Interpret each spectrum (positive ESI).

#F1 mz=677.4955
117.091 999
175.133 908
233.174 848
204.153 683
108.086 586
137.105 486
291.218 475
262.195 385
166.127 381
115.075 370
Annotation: Low-mass fragments fit 117.091 C6H13O2+. RT 7.8 min.

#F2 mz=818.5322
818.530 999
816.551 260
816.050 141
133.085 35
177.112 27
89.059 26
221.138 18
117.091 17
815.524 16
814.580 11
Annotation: Tentative composition C46H77NO9P+. This scan alone may not settle the call. RT 7.8 min.

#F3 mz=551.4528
551.453 999 precursor
133.085 760
89.060 619
177.111 459
313.310 290 C20H41O2+
549.377 244
327.202 151 C14H31O8+
221.137 141
357.342 140
85.099 116
Annotation: Likely formula C30H62O8 ([M+H]+, ion C30H63O8+). This scan alone may not settle the call. Estimated probability 0.87. RT 7.7 min.
Candidates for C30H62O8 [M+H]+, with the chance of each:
CCCCCCCCCCCCCCCCOCCOCCOCCOCCOCCOCCOCCO: 0.28
something else: 0.72

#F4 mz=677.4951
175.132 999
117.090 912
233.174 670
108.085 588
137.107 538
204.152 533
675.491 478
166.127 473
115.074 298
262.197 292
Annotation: Low-mass fragments fit 137.107 C8H13N2+. RT 7.8 min.

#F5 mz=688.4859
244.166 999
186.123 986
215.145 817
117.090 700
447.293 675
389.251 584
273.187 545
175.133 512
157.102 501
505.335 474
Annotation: No confident match or formula. RT 7.8 min.

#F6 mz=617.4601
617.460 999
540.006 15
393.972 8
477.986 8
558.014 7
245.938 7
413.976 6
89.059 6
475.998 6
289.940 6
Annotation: Tentative composition C32H66NaO9+. Another ion of the same compound would help confirm this. RT 7.7 min.

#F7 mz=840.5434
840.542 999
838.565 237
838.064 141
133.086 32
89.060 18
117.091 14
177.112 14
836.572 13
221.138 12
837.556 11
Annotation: Low-mass fragments fit 133.086 C6H13O3+, 117.091 C6H13O2+, 89.060 C4H9O2+. RT 7.8 min.

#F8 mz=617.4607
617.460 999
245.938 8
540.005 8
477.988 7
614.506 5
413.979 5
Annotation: Ion formula C32H66NaO9+; adduct and structure open. Another ion of the same compound would help confirm this. RT 7.7 min.
